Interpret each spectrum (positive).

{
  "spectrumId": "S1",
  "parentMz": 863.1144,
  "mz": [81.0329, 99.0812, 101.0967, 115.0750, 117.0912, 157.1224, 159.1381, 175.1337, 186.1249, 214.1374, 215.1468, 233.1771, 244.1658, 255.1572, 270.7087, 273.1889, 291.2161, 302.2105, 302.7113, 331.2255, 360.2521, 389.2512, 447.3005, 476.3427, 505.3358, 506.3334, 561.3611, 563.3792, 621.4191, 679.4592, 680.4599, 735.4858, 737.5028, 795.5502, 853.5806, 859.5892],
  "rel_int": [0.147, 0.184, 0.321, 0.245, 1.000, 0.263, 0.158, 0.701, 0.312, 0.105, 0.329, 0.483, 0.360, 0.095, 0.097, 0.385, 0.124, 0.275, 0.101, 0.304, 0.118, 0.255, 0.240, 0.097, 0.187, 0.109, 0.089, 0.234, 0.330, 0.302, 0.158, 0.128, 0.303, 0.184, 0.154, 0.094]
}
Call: By mass alone: 101.0967 C6H13O+, 99.0812 C6H11O+. Eluted at 9.1 min.

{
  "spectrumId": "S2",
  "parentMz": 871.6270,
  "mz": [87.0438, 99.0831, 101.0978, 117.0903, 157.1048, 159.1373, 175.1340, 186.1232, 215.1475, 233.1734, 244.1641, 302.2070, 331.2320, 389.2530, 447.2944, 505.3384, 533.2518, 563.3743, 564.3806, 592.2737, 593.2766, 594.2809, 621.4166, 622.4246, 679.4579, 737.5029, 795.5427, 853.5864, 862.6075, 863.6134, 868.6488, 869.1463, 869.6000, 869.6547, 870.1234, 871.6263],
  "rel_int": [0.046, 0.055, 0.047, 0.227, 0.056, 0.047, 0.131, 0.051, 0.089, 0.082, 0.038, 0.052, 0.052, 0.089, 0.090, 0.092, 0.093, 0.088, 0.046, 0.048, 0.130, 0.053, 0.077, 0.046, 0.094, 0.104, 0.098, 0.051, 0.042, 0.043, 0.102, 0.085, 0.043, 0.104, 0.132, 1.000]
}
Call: By mass alone: 87.0438 C4H7O2+. Eluted at 9.1 min.

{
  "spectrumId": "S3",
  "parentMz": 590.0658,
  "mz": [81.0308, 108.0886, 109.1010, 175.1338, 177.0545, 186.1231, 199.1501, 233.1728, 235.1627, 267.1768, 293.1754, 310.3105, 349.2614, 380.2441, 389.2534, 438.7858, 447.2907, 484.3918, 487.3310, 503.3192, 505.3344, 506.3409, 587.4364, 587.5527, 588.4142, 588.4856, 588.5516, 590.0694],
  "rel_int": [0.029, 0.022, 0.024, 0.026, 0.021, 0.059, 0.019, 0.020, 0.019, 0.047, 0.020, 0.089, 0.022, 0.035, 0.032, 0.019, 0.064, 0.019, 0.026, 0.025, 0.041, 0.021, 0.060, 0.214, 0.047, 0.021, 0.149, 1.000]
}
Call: Reads as inorganic or metal-containing ion. A better scan would help confirm this. Eluted at 9.1 min.

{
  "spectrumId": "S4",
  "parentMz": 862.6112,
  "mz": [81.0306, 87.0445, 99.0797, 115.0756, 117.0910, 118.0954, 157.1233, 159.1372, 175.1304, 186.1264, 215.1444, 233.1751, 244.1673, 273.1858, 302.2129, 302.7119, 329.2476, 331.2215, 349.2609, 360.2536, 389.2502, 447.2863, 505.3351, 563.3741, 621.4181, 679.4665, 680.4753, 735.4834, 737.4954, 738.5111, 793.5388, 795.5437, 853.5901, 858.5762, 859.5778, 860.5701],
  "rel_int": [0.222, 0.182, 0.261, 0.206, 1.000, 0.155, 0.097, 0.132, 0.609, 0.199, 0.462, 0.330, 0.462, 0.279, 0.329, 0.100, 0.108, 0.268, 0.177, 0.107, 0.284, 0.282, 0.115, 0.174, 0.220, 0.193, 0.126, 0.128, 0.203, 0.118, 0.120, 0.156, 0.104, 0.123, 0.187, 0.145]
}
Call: By mass alone: 157.1233 C9H17O2+, 87.0445 C4H7O2+. Eluted at 9.1 min.

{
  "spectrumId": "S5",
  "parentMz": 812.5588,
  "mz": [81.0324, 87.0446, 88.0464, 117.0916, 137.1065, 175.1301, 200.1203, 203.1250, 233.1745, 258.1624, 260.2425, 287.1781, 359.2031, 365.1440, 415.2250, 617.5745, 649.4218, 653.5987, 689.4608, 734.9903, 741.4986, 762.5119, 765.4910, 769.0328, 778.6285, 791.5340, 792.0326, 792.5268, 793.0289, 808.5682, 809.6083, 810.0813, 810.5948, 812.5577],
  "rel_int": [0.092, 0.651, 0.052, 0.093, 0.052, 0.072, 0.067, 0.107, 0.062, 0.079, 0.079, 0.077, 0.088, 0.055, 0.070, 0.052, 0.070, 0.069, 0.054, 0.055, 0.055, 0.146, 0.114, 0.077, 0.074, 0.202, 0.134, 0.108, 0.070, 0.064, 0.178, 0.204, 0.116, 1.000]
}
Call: By mass alone: 117.0916 C6H13O2+, 87.0446 C4H7O2+. Eluted at 9.1 min.

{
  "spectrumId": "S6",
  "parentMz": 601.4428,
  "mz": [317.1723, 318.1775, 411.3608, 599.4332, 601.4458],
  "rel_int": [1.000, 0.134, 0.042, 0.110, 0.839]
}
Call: Tentative composition C37H61O6+. A better scan would help confirm this. Eluted at 9.1 min.

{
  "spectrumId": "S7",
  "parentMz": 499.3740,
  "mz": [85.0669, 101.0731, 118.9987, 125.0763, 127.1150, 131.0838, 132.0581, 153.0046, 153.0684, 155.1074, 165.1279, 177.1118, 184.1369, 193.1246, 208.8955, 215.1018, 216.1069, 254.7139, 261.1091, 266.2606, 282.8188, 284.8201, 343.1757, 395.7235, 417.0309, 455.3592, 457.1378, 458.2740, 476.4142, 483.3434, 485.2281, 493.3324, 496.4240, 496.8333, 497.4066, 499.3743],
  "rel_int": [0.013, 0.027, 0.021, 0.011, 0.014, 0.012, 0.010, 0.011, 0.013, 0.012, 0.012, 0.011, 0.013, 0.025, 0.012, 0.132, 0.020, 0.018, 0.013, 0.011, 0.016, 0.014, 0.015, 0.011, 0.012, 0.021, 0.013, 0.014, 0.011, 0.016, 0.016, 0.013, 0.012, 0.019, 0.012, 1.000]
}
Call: Tentative composition C30H52NaO4+. A better scan would help confirm this. Eluted at 9.1 min.

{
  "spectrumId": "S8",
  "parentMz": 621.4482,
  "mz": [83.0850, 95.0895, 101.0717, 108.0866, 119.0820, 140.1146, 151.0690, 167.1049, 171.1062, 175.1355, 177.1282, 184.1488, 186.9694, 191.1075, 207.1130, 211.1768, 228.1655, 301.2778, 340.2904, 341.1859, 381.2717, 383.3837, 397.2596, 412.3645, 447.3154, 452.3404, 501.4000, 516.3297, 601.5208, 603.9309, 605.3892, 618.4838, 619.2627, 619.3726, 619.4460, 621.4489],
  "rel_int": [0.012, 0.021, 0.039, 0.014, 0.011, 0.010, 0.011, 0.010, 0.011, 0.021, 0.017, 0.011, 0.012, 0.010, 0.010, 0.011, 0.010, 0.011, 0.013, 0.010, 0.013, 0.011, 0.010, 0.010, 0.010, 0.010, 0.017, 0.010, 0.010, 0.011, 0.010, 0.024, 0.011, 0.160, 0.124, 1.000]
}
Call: Tentative composition C38H62NaO5+. Another ion of the same compound would help confirm this. Eluted at 9.2 min.

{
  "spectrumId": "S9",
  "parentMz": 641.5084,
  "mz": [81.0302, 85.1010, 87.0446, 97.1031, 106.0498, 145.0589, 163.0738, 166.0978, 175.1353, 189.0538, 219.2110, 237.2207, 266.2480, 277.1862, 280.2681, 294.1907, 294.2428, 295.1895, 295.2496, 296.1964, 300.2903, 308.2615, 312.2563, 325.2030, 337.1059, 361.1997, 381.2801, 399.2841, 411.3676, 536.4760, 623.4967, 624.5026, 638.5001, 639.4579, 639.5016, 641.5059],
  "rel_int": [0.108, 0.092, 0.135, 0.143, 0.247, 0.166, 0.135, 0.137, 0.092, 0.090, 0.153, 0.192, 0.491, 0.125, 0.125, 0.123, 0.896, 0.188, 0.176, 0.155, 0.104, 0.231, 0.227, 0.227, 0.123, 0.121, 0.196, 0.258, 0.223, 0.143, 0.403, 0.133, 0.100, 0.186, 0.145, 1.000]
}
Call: By mass alone: 106.0498 C3H8NO3+, 87.0446 C4H7O2+, 85.1010 C6H13+. Eluted at 9.1 min.

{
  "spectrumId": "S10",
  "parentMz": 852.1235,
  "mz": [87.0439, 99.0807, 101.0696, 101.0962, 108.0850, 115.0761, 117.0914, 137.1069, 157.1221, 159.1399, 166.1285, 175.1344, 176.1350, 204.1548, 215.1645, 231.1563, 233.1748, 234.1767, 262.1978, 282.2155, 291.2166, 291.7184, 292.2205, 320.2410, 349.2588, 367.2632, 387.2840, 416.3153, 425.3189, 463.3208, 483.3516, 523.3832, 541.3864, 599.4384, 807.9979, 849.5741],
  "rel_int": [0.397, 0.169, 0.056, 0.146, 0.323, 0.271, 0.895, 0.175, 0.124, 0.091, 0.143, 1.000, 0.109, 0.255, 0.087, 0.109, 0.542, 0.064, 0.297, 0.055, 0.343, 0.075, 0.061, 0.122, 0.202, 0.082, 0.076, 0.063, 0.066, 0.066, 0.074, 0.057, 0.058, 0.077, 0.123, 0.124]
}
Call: By mass alone: 137.1069 C8H13N2+, 117.0914 C6H13O2+, 115.0761 C6H11O2+, 87.0439 C4H7O2+. Eluted at 9.1 min.

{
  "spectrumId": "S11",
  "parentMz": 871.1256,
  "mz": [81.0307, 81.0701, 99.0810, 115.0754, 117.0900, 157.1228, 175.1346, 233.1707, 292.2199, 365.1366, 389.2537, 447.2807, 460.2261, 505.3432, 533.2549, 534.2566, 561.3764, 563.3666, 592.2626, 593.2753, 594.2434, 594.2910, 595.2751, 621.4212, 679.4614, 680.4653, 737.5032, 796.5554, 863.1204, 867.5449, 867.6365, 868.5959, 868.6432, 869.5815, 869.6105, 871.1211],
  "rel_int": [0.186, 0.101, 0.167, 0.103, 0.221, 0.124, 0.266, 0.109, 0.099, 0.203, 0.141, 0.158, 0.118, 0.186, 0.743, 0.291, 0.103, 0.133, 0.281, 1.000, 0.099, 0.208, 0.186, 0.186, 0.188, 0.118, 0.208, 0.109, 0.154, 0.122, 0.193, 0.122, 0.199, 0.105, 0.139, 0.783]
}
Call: By mass alone: 157.1228 C9H17O2+, 99.0810 C6H11O+, 81.0701 C6H9+. Eluted at 9.1 min.

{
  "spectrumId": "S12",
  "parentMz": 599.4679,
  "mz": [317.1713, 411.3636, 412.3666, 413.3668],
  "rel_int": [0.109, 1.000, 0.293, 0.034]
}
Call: Tentative composition C38H63O5+. A better scan would help confirm this. Eluted at 9.2 min.
Peak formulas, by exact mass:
411.3636 C29H47O+

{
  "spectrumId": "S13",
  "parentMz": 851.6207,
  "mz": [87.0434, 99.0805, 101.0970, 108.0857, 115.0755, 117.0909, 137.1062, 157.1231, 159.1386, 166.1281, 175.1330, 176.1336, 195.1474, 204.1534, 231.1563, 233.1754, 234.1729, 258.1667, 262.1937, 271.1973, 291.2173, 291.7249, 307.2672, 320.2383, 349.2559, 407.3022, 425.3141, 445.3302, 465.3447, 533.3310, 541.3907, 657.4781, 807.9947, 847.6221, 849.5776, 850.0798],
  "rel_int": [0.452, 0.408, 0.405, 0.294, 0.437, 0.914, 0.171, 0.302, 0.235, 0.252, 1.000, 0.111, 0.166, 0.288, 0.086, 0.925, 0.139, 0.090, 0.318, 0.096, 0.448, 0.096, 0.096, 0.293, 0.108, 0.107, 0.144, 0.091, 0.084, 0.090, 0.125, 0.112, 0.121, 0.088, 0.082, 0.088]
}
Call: By mass alone: 159.1386 C9H19O2+, 157.1231 C9H17O2+, 101.0970 C6H13O+, 87.0434 C4H7O2+. Eluted at 9.2 min.

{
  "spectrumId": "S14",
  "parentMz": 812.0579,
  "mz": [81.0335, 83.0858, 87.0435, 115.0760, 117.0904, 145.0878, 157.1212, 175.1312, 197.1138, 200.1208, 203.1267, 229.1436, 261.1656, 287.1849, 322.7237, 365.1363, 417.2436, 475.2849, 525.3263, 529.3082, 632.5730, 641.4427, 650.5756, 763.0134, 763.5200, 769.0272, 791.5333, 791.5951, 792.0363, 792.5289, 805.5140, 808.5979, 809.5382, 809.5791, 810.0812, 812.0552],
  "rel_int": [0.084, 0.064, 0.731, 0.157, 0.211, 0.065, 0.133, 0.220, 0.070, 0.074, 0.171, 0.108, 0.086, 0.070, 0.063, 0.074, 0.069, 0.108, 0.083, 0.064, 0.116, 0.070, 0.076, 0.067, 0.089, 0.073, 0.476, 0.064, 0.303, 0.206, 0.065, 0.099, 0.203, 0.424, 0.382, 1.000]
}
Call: By mass alone: 115.0760 C6H11O2+, 87.0435 C4H7O2+, 83.0858 C6H11+. Eluted at 9.0 min.

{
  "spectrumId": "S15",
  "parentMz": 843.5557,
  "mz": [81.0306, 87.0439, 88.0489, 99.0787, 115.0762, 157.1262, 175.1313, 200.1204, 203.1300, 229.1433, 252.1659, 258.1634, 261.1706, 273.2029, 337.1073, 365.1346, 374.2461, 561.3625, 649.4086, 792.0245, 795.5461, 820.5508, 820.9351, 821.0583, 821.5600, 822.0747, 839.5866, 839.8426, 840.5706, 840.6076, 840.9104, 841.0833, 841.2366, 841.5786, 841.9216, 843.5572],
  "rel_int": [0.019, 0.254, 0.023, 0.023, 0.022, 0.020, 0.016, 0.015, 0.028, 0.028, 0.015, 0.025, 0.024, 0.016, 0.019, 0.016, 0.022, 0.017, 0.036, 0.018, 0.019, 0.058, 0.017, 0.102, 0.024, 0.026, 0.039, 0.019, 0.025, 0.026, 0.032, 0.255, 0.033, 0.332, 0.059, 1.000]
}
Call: By mass alone: 115.0762 C6H11O2+, 87.0439 C4H7O2+. Eluted at 9.2 min.

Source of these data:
Species: Homo sapiens
Acquired on: maXis
Sample: material: feces
Dataset: Danone fermentation study
